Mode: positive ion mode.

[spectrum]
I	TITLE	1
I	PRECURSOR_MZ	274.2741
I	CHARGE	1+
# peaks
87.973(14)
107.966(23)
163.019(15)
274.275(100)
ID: Ion formula probably C16H36NO2+. This scan alone may not settle the call. RT = 1450 s CE 30.

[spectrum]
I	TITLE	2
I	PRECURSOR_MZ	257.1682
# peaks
59.060(1) C2H7N2+ (loss of C11H18OS)
80.948(2)
81.042(2)
88.075(1) C4H10NO+ (loss of C9H15NS)
88.112(3) C5H14N+ (loss of C8H11NOS)
93.012(3)
95.086(1) C7H11+ (loss of C6H14N2OS)
97.065(1) C6H9O+ (loss of C7H16N2S)
109.102(1) C8H13+ (loss of C5H12N2OS)
111.080(1) C7H11O+ (loss of C6H14N2S)
113.060(1)
113.908(1)
123.117(1) C9H15+ (loss of C4H10N2OS)
125.106(1) C7H13N2+ (loss of C6H12OS)
140.105(8)
175.090(11) C7H15N2OS+ (loss of C6H10)
181.085(1)
194.010(1)
195.011(2)
196.006(1)
257.168(100) precursor
ID: Likely formula C13H24N2OS ([M+H]+, ion C13H25N2OS+). RT = 1450 s CE 30.

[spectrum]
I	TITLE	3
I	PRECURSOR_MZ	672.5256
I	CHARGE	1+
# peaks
78.094(14)
89.060(100) C4H9O2+
133.086(67) C6H13O3+
171.866(13)
295.681(12)
ID: Likely formula C34H70O11 ([M+NH4]+, ion C34H74NO11+). RT = 1450 s CE 30.
Chance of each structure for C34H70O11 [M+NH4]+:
- 0.26 CCCCCCCCCCCCCCOCCOCCOCCOCCOCCOCCOCCOCCOCCOCCO
- 0.04 CCCCCCCCOCCOCCOCCOCCOCCOCCOCCOCCOCCOCCOCCCCCC
- 0.03 CCCCCCCOCCOCCOCCOCCOCCOCCOCCOCCOCCOCCOCCCCCCC
- 0.67 none of these

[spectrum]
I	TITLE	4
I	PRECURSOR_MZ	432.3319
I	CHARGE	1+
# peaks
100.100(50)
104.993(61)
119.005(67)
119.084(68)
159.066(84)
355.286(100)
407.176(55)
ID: The ion is C23H46NO6+. This scan alone may not settle the call. RT = 1450 s CE 30.

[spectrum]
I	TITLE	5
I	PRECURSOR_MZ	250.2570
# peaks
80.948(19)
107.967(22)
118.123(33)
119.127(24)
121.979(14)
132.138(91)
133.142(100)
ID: Formula: undetermined. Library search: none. The spectrum may be mixed. RT = 1450 s CE 30.

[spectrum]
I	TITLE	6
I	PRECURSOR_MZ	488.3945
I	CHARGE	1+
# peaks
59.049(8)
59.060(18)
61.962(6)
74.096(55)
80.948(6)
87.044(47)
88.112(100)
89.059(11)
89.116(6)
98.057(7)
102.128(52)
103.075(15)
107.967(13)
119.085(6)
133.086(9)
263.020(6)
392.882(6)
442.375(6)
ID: Small ions: 133.086 C6H13O3+, 119.085 C9H11+, 103.075 C5H11O2+, 102.128 C6H16N+, 89.059 C4H9O2+, 88.112 C5H14N+, 87.044 C4H7O2+, 74.096 C4H12N+, 59.060 C2H7N2+, 59.049 C3H7O+. Formula: undetermined. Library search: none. RT = 1451 s CE 30.

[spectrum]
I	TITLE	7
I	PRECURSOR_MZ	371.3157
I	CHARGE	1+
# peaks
68.062(31)
81.883(29)
102.088(32)
129.055(100) C6H9O3+
307.143(34)
ID: The ion is C22H43O4+. This scan alone may not settle the call. RT = 1451 s CE 30.

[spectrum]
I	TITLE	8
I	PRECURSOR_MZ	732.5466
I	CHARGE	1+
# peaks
89.060(61) C4H9O2+
133.086(100) C6H13O3+
153.992(30)
527.396(33)
624.583(34)
647.613(33)
ID: Ion formula probably C36H78NO13+. RT = 1451 s CE 30.
Chance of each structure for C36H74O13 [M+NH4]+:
- 0.23 CCCCCCCCCCCCOCCOCCOCCOCCOCCOCCOCCOCCOCCOCCOCCOCCO
- 0.03 CCCCCCOCCOCCOCCOCCOCCOCCOCCOCCOCCOCCOCCOCCOCCCCCC
- 0.03 CCCCCCCCOCCOCCOCCOCCOCCOCCOCCOCCOCCOCCOCCOCCOCCCC
- 0.71 none of these

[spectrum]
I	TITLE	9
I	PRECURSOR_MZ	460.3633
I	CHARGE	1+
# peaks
119.085(44) C9H11+
159.065(100) C7H11O4+
383.315(77) C23H43O4+ (loss of C2H7NO2)
453.402(19)
ID: Ion formula probably C25H50NO6+. RT = 1451 s CE 30.

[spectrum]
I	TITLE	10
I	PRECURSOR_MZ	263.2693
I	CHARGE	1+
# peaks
94.129(4)
104.992(4)
108.100(4)
132.138(100) C7H18NO+ (loss of C7H17NO)
146.154(16) C8H20NO+ (loss of C6H15NO)
ID: Ion formula probably C14H35N2O2+. This scan alone may not settle the call. RT = 1451 s CE 30.

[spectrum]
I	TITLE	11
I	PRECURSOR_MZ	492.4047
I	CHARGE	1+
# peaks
60.081(2)
102.128(100) C6H16N+
103.131(2)
276.774(1)
ID: Ion formula probably C30H54NO4+. RT = 1452 s CE 30.

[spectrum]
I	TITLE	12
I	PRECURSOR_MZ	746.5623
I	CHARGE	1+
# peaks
89.059(100) C4H9O2+
133.086(86) C6H13O3+
143.872(25)
342.968(21)
535.284(22)
ID: Ion formula probably C37H80NO13+. RT = 1452 s CE 30.

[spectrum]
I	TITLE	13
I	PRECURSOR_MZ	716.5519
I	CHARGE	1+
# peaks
89.060(79) C4H9O2+
133.086(100) C6H13O3+
174.015(30) C6H6O6+•
177.111(31) C8H17O4+
357.826(23)
ID: [M+NH4]+ of C36H74O12; a weak lead is CCCCCCCCCCCCCCOCCOCCOCCOCCOCCOCCOCCOCCOCCOCCOCCO or something close to it. Likely class: Organooxygen compounds. RT = 1452 s CE 30.
Chance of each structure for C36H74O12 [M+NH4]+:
- 0.53 CCCCCCCCCCCCCCOCCOCCOCCOCCOCCOCCOCCOCCOCCOCCOCCO
- 0.47 none of these

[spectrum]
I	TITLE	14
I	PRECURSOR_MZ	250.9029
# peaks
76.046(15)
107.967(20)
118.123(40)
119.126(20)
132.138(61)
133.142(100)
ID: Formula: undetermined. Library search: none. The spectrum may be mixed. RT = 1452 s CE 30.

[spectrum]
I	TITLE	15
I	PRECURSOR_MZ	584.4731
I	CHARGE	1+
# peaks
89.060(100) C4H9O2+
133.086(94) C6H13O3+
177.112(29) C8H17O4+
236.874(13)
290.150(16)
371.229(20)
ID: [M+NH4]+ of C30H62O9; a weak lead is CCCCCCCCCCCCCCOCCOCCOCCOCCOCCOCCOCCOCCO or something close to it. Likely class: Organooxygen compounds. RT = 1453 s CE 30.
Chance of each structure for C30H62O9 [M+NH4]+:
- 0.60 CCCCCCCCCCCCCCOCCOCCOCCOCCOCCOCCOCCOCCO
- 0.40 none of these

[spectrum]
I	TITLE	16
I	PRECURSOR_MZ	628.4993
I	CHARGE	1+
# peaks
89.060(90) C4H9O2+
123.047(14)
133.086(100) C6H13O3+
177.113(41)
241.132(14)
283.034(15)
378.453(14)
434.435(15) C29H56NO+ (loss of C3H14O9)
528.134(15)
ID: Ion formula probably C32H70NO10+. This scan alone may not settle the call. RT = 1453 s CE 30.
Chance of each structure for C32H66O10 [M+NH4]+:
- 0.19 CCCCCCCCCCCCCCOCCOCCOCCOCCOCCOCCOCCOCCOCCO
- 0.03 CCCCCCCOCCOCCOCCOCCOCCOCCOCCOCCOCCOCCCCCCC
- 0.03 CCCCCCCCOCCOCCOCCOCCOCCOCCOCCOCCOCCOCCCCCC
- 0.75 none of these

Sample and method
Source: Caenorhabditis elegans
Instrument: Thermo Orbitrap ID-X Tribrid
Genotype: osm-8(dr170) mutant
Method: positive mode lipidomics, C18
Medium: NGM plates with OP50, 51 mM NaCl
Time: day 1 adult
Material: whole worms (day 1 adults)
Run details: sample source: C.Elegans tissue
Study: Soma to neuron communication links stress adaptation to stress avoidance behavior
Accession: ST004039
